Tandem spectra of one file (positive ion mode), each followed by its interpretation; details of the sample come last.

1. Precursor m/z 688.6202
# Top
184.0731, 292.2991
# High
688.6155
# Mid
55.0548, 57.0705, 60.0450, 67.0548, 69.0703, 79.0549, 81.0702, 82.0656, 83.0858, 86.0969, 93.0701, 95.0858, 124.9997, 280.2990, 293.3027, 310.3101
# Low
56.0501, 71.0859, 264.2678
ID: Fragments with one fitting formula: 95.0858 C7H11+, 93.0701 C7H9+, 86.0969 C5H12N+, 83.0858 C6H11+, 82.0656 C5H8N+, 81.0702 C6H9+, 79.0549 C6H7+, 69.0703 C5H9+, 67.0548 C5H7+, 60.0450 C2H6NO+, 57.0705 C4H9+, 55.0548 C4H7+. It comes off at 277 s.

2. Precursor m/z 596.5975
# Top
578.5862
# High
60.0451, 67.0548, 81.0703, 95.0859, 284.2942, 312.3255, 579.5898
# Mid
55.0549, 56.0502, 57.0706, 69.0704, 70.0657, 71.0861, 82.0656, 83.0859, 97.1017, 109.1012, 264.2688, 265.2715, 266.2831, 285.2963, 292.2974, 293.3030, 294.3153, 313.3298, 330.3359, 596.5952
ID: Tentatively the lipid Cer 38:0;O2 (C38H77NO3, [M+H]+). (p = 0.55). It comes off at 290 s.
Peak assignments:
55.0549 C4H7+
56.0502 C3H6N+
57.0706 C4H9+
60.0451 C2H6NO+
67.0548 C5H7+
69.0704 C5H9+
70.0657 C4H8N+
71.0861 C5H11+
81.0703 C6H9+
82.0656 C5H8N+
83.0859 C6H11+
95.0859 C7H11+
97.1017 C7H13+
109.1012 C8H13+
264.2688 C18H34N+
284.2942 C18H38NO+
294.3153 C20H40N+
312.3255 C20H42NO+
330.3359 C20H44NO2+
578.5862 C38H76NO2+ (H2O lost)
596.5952 C38H78NO3+ precursor

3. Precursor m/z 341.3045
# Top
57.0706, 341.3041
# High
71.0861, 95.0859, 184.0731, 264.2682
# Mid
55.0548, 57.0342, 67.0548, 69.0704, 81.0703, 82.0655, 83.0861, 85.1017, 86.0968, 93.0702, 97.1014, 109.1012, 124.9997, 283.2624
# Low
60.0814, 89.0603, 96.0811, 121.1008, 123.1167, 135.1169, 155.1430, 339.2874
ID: Fragments with one fitting formula: 109.1012 C8H13+, 97.1014 C7H13+, 95.0859 C7H11+, 93.0702 C7H9+, 86.0968 C5H12N+, 85.1017 C6H13+, 83.0861 C6H11+, 82.0655 C5H8N+, 81.0703 C6H9+, 71.0861 C5H11+, 69.0704 C5H9+, 67.0548 C5H7+, 60.0814 C3H10N+, 57.0706 C4H9+, 57.0342 C3H5O+, 55.0548 C4H7+. It comes off at 291 s.

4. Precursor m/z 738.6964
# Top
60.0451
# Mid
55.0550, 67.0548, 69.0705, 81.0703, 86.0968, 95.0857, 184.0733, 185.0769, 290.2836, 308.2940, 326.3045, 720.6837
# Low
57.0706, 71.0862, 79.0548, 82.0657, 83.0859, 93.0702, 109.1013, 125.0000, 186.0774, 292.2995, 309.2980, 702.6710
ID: Tentatively the lipid Cer 46:1;O4 (C46H91NO5, [M+H]+). (p = 0.61). It comes off at 292 s.
Peak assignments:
55.0550 C4H7+
57.0706 C4H9+
60.0451 C2H6NO+
67.0548 C5H7+
69.0705 C5H9+
81.0703 C6H9+
83.0859 C6H11+
86.0968 C5H12N+
95.0857 C7H11+
184.0733 C9H12O4+•
290.2836 C20H36N+
292.2995 C20H38N+
308.2940 C20H38NO+
326.3045 C20H40NO2+

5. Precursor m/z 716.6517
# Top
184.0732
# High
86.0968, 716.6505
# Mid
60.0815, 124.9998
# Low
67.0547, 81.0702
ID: Fragments with one fitting formula: 86.0968 C5H12N+, 60.0815 C3H10N+. It comes off at 297 s.

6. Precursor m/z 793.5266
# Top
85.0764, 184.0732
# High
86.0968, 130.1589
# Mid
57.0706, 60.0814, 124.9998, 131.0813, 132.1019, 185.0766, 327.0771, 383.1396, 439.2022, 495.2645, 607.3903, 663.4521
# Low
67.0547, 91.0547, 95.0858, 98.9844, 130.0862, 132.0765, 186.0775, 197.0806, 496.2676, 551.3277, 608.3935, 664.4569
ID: Fragments with one fitting formula: 131.0813 C5H11N2O2+, 130.1589 C8H20N+, 86.0968 C5H12N+, 85.0764 C4H9N2+, 60.0814 C3H10N+, 57.0706 C4H9+. It comes off at 303 s.

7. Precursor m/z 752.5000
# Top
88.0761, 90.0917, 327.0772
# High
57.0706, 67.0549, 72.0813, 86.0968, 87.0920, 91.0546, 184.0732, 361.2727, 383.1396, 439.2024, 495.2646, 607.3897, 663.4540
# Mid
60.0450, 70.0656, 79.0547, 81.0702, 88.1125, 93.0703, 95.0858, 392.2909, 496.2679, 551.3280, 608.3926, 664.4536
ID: Fragments with one fitting formula: 95.0858 C7H11+, 93.0703 C7H9+, 91.0546 C7H7+, 90.0917 C4H12NO+, 88.1125 C5H14N+, 88.0761 C4H10NO+, 87.0920 C4H11N2+, 86.0968 C5H12N+, 81.0702 C6H9+, 79.0547 C6H7+, 72.0813 C4H10N+, 70.0656 C4H8N+, 67.0549 C5H7+, 60.0450 C2H6NO+, 57.0706 C4H9+. It comes off at 304 s.

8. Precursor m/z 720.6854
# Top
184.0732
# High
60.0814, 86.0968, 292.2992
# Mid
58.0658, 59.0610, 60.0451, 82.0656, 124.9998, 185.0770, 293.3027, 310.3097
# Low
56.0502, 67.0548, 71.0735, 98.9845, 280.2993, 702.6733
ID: Fragments with one fitting formula: 86.0968 C5H12N+, 82.0656 C5H8N+, 60.0814 C3H10N+, 60.0451 C2H6NO+, 59.0610 C2H7N2+, 58.0658 C3H8N+. It comes off at 310 s.

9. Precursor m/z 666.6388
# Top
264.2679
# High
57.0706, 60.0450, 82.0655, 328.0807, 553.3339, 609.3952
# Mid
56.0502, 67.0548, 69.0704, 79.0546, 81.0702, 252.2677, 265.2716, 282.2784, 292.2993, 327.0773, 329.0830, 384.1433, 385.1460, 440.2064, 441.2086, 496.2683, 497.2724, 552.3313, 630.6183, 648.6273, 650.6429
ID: Tentatively the lipid Cer 42:1;O3 (C42H83NO4, [M+H]+). (p = 0.66). It comes off at 313 s.
Peak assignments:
56.0502 C3H6N+
57.0706 C4H9+
60.0450 C2H6NO+
67.0548 C5H7+
69.0704 C5H9+
79.0546 C6H7+
81.0702 C6H9+
82.0655 C5H8N+
264.2679 C18H34N+
282.2784 C18H36NO+
292.2993 C20H38N+
630.6183 C42H80NO2+ (2 H2O lost)
648.6273 C42H82NO3+ (H2O lost)

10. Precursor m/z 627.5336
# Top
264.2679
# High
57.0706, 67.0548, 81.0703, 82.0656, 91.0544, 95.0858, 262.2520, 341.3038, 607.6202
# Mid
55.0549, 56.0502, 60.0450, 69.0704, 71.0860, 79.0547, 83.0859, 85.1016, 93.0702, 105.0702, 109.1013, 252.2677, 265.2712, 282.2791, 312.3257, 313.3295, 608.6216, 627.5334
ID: Tentative composition C41H71O4+. This spectrum alone may not be enough to confirm it. It comes off at 314 s.

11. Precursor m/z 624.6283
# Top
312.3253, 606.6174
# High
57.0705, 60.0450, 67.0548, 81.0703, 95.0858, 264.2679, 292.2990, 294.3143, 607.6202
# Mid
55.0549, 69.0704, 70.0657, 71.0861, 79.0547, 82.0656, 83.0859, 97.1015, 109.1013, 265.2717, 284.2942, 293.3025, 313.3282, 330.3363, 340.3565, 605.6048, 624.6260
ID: Tentatively the lipid Cer 40:0;O2 (C40H81NO3, [M+H]+). (p = 0.54). It comes off at 314 s.
Peak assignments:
55.0549 C4H7+
57.0705 C4H9+
60.0450 C2H6NO+
67.0548 C5H7+
69.0704 C5H9+
70.0657 C4H8N+
71.0861 C5H11+
79.0547 C6H7+
81.0703 C6H9+
82.0656 C5H8N+
83.0859 C6H11+
95.0858 C7H11+
97.1015 C7H13+
109.1013 C8H13+
264.2679 C18H34N+
284.2942 C18H38NO+
312.3253 C20H42NO+
330.3363 C20H44NO2+
340.3565 C22H46NO+
606.6174 C40H80NO2+ (H2O lost)
624.6260 C40H82NO3+ precursor

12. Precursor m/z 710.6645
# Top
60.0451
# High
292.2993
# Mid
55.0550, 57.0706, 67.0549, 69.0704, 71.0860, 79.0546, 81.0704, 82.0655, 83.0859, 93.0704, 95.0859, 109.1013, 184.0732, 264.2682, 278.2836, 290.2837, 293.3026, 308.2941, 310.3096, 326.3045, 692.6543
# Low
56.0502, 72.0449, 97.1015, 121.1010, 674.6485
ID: Tentative composition C44H88NO5+. (p = 0.71). It comes off at 331 s.
Peak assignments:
55.0550 C4H7+
56.0502 C3H6N+
57.0706 C4H9+
60.0451 C2H6NO+
67.0549 C5H7+
69.0704 C5H9+
71.0860 C5H11+
79.0546 C6H7+
81.0704 C6H9+
82.0655 C5H8N+
83.0859 C6H11+
93.0704 C7H9+
95.0859 C7H11+
97.1015 C7H13+
109.1013 C8H13+
121.1010 C9H13+
264.2682 C18H34N+
278.2836 C19H36N+
290.2837 C20H36N+
292.2993 C20H38N+
308.2941 C20H38NO+
310.3096 C20H40NO+
326.3045 C20H40NO2+
692.6543 C44H86NO4+ (H2O lost)

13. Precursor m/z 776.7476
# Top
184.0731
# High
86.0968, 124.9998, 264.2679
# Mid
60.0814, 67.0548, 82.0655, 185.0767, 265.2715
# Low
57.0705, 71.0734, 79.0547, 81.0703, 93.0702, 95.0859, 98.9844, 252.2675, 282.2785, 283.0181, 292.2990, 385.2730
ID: Fragments with one fitting formula: 86.0968 C5H12N+, 82.0655 C5H8N+, 67.0548 C5H7+, 60.0814 C3H10N+. It comes off at 334 s.

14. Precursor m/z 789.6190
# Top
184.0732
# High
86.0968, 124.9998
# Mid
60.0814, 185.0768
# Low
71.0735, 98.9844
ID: Tentatively the lipid PC 36:1 (C44H86NO8P, [M+H]+). What was isolated is the M+1 isotope of that ion. (p = 0.61). It comes off at 345 s.

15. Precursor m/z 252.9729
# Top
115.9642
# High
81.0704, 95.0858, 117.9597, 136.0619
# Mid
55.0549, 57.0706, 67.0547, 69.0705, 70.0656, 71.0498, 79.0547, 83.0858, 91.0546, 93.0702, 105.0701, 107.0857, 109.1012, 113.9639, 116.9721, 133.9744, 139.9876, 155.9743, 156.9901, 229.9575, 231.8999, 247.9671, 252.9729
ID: No confident match or formula. It comes off at 346 s.

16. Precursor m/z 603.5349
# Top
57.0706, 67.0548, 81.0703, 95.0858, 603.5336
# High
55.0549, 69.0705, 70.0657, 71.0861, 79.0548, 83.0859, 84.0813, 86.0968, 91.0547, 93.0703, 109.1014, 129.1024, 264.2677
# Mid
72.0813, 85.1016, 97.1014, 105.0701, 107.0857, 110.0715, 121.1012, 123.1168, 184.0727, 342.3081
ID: Fragments with one fitting formula: 129.1024 C6H13N2O+, 123.1168 C9H15+, 121.1012 C9H13+, 110.0715 C5H8N3+, 109.1014 C8H13+, 107.0857 C8H11+, 105.0701 C8H9+, 97.1014 C7H13+, 95.0858 C7H11+, 93.0703 C7H9+, 91.0547 C7H7+, 86.0968 C5H12N+, 85.1016 C6H13+, 84.0813 C5H10N+, 83.0859 C6H11+, 81.0703 C6H9+, 79.0548 C6H7+, 72.0813 C4H10N+, 71.0861 C5H11+, 70.0657 C4H8N+, 69.0705 C5H9+, 67.0548 C5H7+, 57.0706 C4H9+, 55.0549 C4H7+. It comes off at 346 s.

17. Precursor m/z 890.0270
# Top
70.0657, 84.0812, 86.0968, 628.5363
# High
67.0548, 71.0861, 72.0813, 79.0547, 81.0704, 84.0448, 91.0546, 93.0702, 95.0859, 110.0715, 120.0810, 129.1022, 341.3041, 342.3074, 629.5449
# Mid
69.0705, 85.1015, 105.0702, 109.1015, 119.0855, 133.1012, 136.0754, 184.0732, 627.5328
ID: Fragments with one fitting formula: 133.1012 C10H13+, 120.0810 C8H10N+, 119.0855 C9H11+, 110.0715 C5H8N3+, 109.1015 C8H13+, 105.0702 C8H9+, 95.0859 C7H11+, 93.0702 C7H9+, 91.0546 C7H7+, 86.0968 C5H12N+, 85.1015 C6H13+, 84.0812 C5H10N+, 84.0448 C4H6NO+, 81.0704 C6H9+, 79.0547 C6H7+, 72.0813 C4H10N+, 71.0861 C5H11+, 70.0657 C4H8N+, 69.0705 C5H9+, 67.0548 C5H7+. It comes off at 347 s.

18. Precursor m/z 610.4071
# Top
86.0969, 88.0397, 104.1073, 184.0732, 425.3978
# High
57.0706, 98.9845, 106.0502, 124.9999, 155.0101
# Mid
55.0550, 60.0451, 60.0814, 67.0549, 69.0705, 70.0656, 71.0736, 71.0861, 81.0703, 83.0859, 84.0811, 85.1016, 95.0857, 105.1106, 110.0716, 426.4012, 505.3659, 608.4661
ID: Tentatively the lipid LPS 24:0 (C30H60NO9P, [M+H]+). (p = 0.58). It comes off at 347 s.
Peak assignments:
55.0550 C4H7+
57.0706 C4H9+
60.0451 C2H6NO+
60.0814 C3H10N+
67.0549 C5H7+
69.0705 C5H9+
70.0656 C4H8N+
71.0861 C5H11+
81.0703 C6H9+
83.0859 C6H11+
84.0811 C5H10N+
85.1016 C6H13+
86.0969 C5H12N+
88.0397 C3H6NO2+
95.0857 C7H11+
98.9845 H4O4P+
104.1073 C5H14NO+
106.0502 C3H8NO3+
124.9999 C2H6O4P+
155.0101 C3H8O5P+
184.0732 C5H15NO4P+
425.3978 C27H53O3+
505.3659 C27H54O6P+

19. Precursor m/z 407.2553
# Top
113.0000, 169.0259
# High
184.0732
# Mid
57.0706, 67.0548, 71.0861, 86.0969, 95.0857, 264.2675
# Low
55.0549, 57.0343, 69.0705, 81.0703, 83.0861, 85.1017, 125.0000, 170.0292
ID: Fragments with one fitting formula: 95.0857 C7H11+, 86.0969 C5H12N+, 71.0861 C5H11+, 67.0548 C5H7+, 57.0706 C4H9+. It comes off at 349 s.

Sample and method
Organism or sample type: Mus musculus
Mass spectrometer: Q Exactive Plus
Preparation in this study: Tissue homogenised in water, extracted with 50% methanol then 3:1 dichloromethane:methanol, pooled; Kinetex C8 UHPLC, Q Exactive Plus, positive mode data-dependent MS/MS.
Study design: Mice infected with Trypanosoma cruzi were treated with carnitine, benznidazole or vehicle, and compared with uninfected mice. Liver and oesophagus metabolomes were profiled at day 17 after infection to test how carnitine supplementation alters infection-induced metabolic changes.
Strain: C3H/HeJ
Time: 17 days after infection
Treatment: infected, vehicle (water)
Material: oesophagus
Health: acute Chagas disease
Method: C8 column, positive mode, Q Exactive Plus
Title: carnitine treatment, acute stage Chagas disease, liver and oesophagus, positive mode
